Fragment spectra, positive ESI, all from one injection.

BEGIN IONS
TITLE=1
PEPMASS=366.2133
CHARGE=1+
60.0446 5 C2H6NO+
70.0651 71 C4H8N+
83.0602 8 C4H7N2+
84.0807 12 C5H10N+
86.0963 7 C5H12N+
93.0446 6 C5H5N2+
110.0713 100 C5H8N3+
129.1024 5 C6H13N2O+
156.0765 6 C6H10N3O2+
229.1544 31 C11H21N2O3+ (C6H7N3O lost)
235.1187 19 C11H15N4O2+ (C6H13NO2 lost)
330.1928 12 C17H24N5O2+ (2 H2O lost)
348.2028 27 C17H26N5O3+ (H2O lost)
366.2119 19 C17H28N5O4+ (precursor)
END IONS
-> C17H28N5O4+; most likely C17H27N5O4 as [M+H]+. No structure assigned. Confidence 0.97. Elutes at 1.2 min.
Structure candidates for C17H27N5O4 [M+H]+, most likely first: CC(C)CC(NC(=O)C1CCCN1C(=O)C(N)Cc1cnc[nH]1)C(=O)O: 0.28; CCC(C)C(NC(=O)C1CCCN1C(=O)C(N)Cc1cnc[nH]1)C(=O)O: 0.17; not listed: 0.55

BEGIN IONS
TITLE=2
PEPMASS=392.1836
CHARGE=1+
56.0497 9 C3H6N+
70.0651 100 C4H8N+
84.0444 25 C4H6NO+
86.0964 61 C5H12N+
102.0549 10 C4H8NO2+
104.0527 10 C4H10NS+
116.0707 13 C5H10NO2+
120.0808 20 C8H10N+
136.0757 13 C8H10NO+
150.0583 21 C5H12NO2S+
166.0863 20 C9H12NO2+
181.0971 12 C9H13N2O2+
209.0924 11 C10H13N2O3+ (C6H17NO3S lost)
215.1392 15 C10H19N2O3+ (C6H11NO3S lost)
END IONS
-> C16H30N3O6S+; most likely C16H29N3O6S as [M+H]+. No structure assigned. Confidence 0.86. Elutes at 3.7 min.
Structure candidates for C16H29N3O6S [M+H]+, most likely first: Ile-Glu-Met, CCC(C)C(N)C(=O)NC(CCC(=O)O)C(=O)NC(CCSC)C(=O)O: 0.47; not listed: 0.53

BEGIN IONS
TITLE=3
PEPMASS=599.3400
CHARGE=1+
70.0651 100 C4H8N+
72.0807 27 C4H10N+
84.0807 14 C5H10N+
86.0964 20 C5H12N+
110.0713 6 C5H8N3+
129.1025 9 C6H13N2O+
141.1023 17 C7H13N2O+
169.0970 16 C8H13N2O2+
169.1338 14 C9H17N2O+
187.1076 6 C8H15N2O3+
312.1552 11 C14H22N3O5+
383.1916 10 C17H27N4O6+
482.2612 16 C22H36N5O7+ (C5H11NO2 lost)
599.3389 21 C27H47N6O9+ (precursor)
END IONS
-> Best ion formula, uncertain: C27H47N6O9+. Another ion of the same compound would help confirm this. Confidence 0.81. Elutes at 3.9 min.

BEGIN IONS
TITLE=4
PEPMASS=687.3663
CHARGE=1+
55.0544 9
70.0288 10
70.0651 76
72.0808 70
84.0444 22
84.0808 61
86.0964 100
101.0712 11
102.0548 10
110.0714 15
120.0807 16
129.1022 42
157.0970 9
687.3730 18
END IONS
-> Small ions: 157.0970 C7H13N2O2+, 129.1022 C6H13N2O+, 120.0807 C8H10N+, 110.0714 C5H8N3+, 102.0548 C4H8NO2+, 101.0712 C4H9N2O+, 86.0964 C5H12N+, 84.0808 C5H10N+, 84.0444 C4H6NO+, 72.0808 C4H10N+, 70.0651 C4H8N+, 70.0288 C3H4NO+, 55.0544 C4H7+. No formula scored well. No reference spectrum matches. Elutes at 3.9 min.

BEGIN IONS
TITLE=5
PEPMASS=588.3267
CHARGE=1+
70.0652 32 C4H8N+
72.0808 65 C4H10N+
84.0444 44 C4H6NO+
84.0807 14 C5H10N+
86.0964 100 C5H12N+
102.0550 49 C4H8NO2+
110.0713 14 C5H8N3+
120.0809 14 C8H10N+
183.1128 31 C9H15N2O2+
201.1234 36 C9H17N2O3+
211.1078 12 C10H15N2O3+
215.1386 15 C10H19N2O3+
229.1180 15 C10H17N2O4+
358.1604 30 C15H24N3O7+
END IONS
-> C26H46N5O10+; most likely C26H45N5O10 as [M+H]+. No structure assigned. This scan alone may not settle the call. Confidence 0.78. Elutes at 4.1 min.

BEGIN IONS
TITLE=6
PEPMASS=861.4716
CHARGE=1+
70.0651 100 C4H8N+
84.0808 11 C5H10N+
86.0963 45 C5H12N+
110.0712 6 C5H8N3+
129.1022 9 C6H13N2O+
136.0757 38 C8H10NO+
157.1335 8 C8H17N2O+
183.1492 19 C10H19N2O+
203.1023 12 C8H15N2O4+
211.1438 9 C11H19N2O2+
304.1505 8
312.1932 15 C16H22N7+
514.2871 19
659.3769 10
END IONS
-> Best ion formula, uncertain: C36H65N10O14+. Another ion of the same compound would help confirm this. Confidence 0.66. Elutes at 4.1 min.

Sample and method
Organism: Mus musculus
MS platform: Q Exactive
Sample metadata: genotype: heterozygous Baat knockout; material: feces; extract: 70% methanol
Dataset: BAAT knockout mouse metabolome
Keywords: Mouse, bile acid, BAAT
